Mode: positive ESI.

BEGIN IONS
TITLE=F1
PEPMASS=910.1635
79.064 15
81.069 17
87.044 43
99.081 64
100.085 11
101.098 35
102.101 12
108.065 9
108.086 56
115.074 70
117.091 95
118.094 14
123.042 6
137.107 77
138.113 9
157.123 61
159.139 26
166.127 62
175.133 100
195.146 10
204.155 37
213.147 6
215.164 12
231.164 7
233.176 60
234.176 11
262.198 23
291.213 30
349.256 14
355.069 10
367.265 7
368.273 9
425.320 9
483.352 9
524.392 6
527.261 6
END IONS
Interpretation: Small ions: 137.107 C8H13N2+, 108.065 C3H10NO3+, 99.081 C6H11O+, 87.044 C4H7O2+, 81.069 C6H9+. It comes off at 9.6 min.

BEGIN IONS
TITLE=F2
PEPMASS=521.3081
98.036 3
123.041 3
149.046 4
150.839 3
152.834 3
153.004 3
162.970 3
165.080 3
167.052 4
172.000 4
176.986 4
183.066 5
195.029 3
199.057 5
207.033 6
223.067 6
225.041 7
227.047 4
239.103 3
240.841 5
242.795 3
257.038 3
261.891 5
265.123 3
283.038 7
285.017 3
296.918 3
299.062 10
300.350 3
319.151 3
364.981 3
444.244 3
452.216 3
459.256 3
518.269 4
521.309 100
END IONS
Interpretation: Reads as siloxane background ion. A better scan would help confirm this. Estimated probability 0.93. It comes off at 9.6 min.

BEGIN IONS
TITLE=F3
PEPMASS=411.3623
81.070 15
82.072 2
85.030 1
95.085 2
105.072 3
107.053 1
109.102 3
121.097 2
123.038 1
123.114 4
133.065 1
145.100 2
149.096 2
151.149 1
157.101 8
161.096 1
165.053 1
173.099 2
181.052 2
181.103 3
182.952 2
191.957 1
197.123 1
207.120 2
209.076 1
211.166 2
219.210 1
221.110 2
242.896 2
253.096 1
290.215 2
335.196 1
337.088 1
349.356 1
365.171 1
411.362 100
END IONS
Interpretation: C29H47O+; most likely C29H46O as [M+H]+. No structure assigned. It comes off at 9.7 min.

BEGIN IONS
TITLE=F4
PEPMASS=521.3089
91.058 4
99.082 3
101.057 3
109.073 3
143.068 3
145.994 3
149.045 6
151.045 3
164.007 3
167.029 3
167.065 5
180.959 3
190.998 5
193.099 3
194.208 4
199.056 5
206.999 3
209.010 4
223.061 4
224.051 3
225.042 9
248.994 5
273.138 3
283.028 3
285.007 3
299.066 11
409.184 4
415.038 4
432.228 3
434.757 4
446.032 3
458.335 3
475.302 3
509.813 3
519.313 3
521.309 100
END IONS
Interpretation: Reads as siloxane background ion. A better scan would help confirm this. Estimated probability 0.93. It comes off at 9.7 min.

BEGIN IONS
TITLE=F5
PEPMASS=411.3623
81.069 11 C6H9+
82.072 2
93.070 2 C7H9+
95.086 3 C7H11+
97.099 1
101.058 1
107.050 2
107.083 1
109.101 4 C8H13+
111.116 2 C8H15+
118.966 1
119.086 2 C9H11+
125.131 1
128.053 1
133.100 1
135.117 3 C10H15+
137.101 1
137.132 2 C10H17+
139.036 1
143.050 1
144.100 1
151.148 1 C11H19+
157.007 1
161.094 1
175.149 1 C13H19+
183.118 2
191.129 1
236.884 1
311.834 1
344.749 1
353.268 1
369.951 1
390.376 1
401.943 1
409.190 2
411.363 100 C29H47O+ (precursor)
END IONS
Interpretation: Tentative composition C29H47O+. Estimated probability 0.86. It comes off at 9.7 min.
Chance of each structure for C29H46O [M+H]+: 4alpha-methyl-5alpha-ergosta-8,14,24(28)-trien-3beta-ol, C=C(CCC(C)C1CC=C2C3=C(CCC21C)C1(C)CCC(O)C(C)C1CC3)C(C)C (0.13); C=C(CCC(C)C1CC=C2C3=C(CCC21C)C1(C)CCC(O)CC1CC3)C(C)CC (0.07); Calysterol, CC(C)C1=C(CC(C)C2CCC3C4CC=C5CC(O)CCC5(C)C4CCC23C)C1C (0.05); CCC(CCC(C)C1CCC2C3=CCC4CC(=O)CCC4(C)C3=CCC21C)C(C)C (0.03); not listed (0.72)

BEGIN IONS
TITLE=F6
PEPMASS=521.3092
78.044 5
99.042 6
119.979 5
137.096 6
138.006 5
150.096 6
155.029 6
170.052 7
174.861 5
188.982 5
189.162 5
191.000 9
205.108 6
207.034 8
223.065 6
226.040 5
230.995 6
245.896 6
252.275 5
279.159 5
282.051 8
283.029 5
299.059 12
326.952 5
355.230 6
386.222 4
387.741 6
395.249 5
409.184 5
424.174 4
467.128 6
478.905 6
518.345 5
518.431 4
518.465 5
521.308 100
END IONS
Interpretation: Reads as siloxane background ion. A better scan would help confirm this. Estimated probability 0.93. It comes off at 9.7 min.

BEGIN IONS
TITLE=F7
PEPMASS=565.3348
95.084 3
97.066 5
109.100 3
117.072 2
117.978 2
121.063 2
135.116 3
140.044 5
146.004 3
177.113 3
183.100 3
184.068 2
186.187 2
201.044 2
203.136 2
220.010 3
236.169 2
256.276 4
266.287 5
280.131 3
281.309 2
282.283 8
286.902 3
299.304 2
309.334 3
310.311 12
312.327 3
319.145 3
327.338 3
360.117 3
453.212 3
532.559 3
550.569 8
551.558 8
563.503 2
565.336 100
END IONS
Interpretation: Small ions: 135.116 C10H15+, 109.100 C8H13+. It comes off at 9.7 min.

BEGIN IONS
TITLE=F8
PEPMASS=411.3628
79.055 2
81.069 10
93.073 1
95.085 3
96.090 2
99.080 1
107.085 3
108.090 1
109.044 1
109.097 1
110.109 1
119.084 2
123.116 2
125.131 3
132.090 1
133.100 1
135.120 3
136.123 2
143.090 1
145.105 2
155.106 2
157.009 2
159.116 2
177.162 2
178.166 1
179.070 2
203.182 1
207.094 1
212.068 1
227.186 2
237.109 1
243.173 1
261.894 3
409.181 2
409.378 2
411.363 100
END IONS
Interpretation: Tentative composition C29H47O+. A better scan would help confirm this. It comes off at 9.7 min.

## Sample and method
Species: Homo sapiens
Acquired on: maXis
Recent antibiotic use: <1 week
Extract: ethanol extraction
Material: stool
Title: CMI - UVA Fecal Metabolomics 10.11.2018
MassIVE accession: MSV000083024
